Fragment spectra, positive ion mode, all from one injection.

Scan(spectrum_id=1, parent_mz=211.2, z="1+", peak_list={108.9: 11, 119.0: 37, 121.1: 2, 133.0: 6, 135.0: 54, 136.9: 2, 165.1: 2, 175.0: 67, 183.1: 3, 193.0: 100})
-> Best ion formula, uncertain: C13H23O2+. The call may need more than this one scan. Observed at 47.2 min. Collision energy 35.

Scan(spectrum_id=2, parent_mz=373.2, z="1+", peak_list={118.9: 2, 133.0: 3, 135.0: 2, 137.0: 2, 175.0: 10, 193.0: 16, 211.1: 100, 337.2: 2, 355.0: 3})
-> Best ion formula, uncertain: C19H33O7+. The call may need more than this one scan. Observed at 41.6 min. Collision energy 35.

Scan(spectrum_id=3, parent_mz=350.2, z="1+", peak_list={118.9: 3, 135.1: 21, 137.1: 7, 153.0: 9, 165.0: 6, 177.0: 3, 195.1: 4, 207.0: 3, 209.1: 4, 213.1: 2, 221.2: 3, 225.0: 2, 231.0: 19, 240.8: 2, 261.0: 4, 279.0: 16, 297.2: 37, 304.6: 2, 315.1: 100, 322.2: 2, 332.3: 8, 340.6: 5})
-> Best ion formula, uncertain: C16H32NO7+. The call may need more than this one scan. Observed at 50.5 min. Collision energy 35.

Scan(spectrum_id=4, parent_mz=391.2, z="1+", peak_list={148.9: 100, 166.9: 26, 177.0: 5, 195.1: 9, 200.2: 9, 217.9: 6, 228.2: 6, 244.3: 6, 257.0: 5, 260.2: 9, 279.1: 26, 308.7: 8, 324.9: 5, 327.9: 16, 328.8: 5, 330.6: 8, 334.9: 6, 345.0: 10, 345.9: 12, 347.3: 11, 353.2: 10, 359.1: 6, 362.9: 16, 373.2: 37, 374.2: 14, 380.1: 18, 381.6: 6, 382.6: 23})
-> Best ion formula, uncertain: C19H35O8+. The call may need more than this one scan. Observed at 41.6 min. Collision energy 35.

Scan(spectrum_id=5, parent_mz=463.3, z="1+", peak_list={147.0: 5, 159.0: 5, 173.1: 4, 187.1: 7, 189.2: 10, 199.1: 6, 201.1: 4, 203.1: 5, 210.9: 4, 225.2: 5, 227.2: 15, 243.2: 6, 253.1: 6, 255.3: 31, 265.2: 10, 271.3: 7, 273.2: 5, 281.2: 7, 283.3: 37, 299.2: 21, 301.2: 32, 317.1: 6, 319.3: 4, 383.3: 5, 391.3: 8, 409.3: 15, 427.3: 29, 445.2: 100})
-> Best ion formula, uncertain: C21H44NaO7S+. The call may need more than this one scan. Observed at 54.0 min. Collision energy 35.

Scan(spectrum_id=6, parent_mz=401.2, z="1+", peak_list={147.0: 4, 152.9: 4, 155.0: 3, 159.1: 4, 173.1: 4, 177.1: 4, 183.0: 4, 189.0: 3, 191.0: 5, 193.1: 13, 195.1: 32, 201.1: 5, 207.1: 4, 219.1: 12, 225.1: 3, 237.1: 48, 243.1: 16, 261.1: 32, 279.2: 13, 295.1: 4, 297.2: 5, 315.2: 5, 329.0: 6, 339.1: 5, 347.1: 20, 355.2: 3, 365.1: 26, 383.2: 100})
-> Best ion formula, uncertain: C19H29O9+. The call may need more than this one scan. Observed at 50.6 min. Collision energy 35.

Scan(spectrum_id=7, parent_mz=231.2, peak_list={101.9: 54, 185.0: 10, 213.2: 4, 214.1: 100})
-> Best ion formula, uncertain: C11H23N2O3+. The call may need more than this one scan. Observed at 42.8 min. Collision energy 35.

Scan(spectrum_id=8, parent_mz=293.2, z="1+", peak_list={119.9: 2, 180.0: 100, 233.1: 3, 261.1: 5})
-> Best ion formula, uncertain: C16H25N2O3+. The call may need more than this one scan. Observed at 47.1 min. Collision energy 35.

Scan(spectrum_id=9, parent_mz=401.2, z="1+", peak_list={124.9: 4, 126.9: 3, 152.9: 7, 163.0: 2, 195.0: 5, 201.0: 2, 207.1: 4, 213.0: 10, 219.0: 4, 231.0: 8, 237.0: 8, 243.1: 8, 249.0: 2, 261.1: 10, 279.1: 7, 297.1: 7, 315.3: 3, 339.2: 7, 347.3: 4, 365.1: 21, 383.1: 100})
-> Best ion formula, uncertain: C19H29O9+. The call may need more than this one scan. Observed at 51.4 min. Collision energy 35.

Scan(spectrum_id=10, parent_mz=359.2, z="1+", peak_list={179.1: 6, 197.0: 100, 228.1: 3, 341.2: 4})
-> Best ion formula, uncertain: C17H27O8+. The call may need more than this one scan. Observed at 40.4 min. Collision energy 35.

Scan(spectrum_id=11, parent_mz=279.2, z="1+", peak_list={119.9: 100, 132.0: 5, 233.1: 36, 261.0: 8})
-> Best ion formula, uncertain: C15H23N2O3+. The call may need more than this one scan. Observed at 39.4 min. Collision energy 35.

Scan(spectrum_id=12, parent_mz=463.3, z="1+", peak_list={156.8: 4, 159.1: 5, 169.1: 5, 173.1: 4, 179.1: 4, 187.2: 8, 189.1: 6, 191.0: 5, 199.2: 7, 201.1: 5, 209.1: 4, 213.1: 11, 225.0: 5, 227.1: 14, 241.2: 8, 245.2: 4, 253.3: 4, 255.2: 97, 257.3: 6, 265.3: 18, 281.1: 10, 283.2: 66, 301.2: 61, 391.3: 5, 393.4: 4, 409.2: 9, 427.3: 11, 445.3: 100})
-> Best ion formula, uncertain: C21H44NaO7S+. The call may need more than this one scan. Observed at 49.0 min. Collision energy 35.

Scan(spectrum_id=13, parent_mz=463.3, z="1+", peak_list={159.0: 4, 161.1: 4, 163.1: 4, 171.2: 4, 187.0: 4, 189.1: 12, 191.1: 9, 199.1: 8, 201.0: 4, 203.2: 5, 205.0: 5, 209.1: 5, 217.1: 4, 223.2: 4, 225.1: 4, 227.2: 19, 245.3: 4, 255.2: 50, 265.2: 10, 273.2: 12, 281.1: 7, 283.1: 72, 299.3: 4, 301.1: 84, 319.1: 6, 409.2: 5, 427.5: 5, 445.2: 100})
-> Best ion formula, uncertain: C21H44NaO7S+. The call may need more than this one scan. Observed at 48.3 min. Collision energy 35.

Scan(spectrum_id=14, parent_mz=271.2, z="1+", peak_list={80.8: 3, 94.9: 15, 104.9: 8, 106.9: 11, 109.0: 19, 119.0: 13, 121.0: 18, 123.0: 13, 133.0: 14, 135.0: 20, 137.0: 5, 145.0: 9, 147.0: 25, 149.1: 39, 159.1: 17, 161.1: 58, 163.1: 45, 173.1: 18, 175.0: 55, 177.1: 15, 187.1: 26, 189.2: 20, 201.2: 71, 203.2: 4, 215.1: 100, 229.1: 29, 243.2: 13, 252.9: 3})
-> Best ion formula, uncertain: C20H31+. The call may need more than this one scan. Observed at 52.7 min. Collision energy 35.

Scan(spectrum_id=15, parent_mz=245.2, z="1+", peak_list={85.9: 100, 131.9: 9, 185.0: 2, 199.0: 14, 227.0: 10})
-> Best ion formula, uncertain: C12H25N2O3+. The call may need more than this one scan. Observed at 37.6 min. Collision energy 35.

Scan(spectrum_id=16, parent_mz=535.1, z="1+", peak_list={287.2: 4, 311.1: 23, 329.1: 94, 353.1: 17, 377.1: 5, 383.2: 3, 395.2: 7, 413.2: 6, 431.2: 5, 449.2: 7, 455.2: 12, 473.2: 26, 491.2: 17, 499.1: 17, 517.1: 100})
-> Best ion formula, uncertain: C24H23O14+. The call may need more than this one scan. Observed at 43.4 min. Collision energy 35.

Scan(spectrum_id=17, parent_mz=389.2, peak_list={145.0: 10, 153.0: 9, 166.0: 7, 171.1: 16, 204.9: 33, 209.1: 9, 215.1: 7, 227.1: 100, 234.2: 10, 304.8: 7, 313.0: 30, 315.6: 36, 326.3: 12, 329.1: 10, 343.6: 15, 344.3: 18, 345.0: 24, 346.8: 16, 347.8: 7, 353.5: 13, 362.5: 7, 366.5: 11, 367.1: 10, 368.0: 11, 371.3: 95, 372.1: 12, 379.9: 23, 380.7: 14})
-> Best ion formula, uncertain: C19H33O8+. The call may need more than this one scan. Observed at 43.0 min. Collision energy 35.

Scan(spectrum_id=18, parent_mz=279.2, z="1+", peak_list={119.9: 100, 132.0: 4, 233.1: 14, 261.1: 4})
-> Best ion formula, uncertain: C15H23N2O3+. The call may need more than this one scan. Observed at 41.0 min. Collision energy 35.

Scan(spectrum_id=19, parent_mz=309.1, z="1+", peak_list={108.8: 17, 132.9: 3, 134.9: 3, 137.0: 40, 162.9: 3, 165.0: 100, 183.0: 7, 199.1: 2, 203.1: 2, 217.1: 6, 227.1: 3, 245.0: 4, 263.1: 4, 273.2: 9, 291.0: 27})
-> Best ion formula, uncertain: C16H21O6+. The call may need more than this one scan. Observed at 38.1 min. Collision energy 35.

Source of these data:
Listed for the study as a whole: Daucus carota, Capsicum annuum, Malus pumila, Brassica oleracea var. italica
MS platform: LTQ-FT (Thermo Fisher Scientific)
This injection: isolate: KDRI2022_SE62_KP009; organism: Capsicum annuum; tissue: fruit
Dataset: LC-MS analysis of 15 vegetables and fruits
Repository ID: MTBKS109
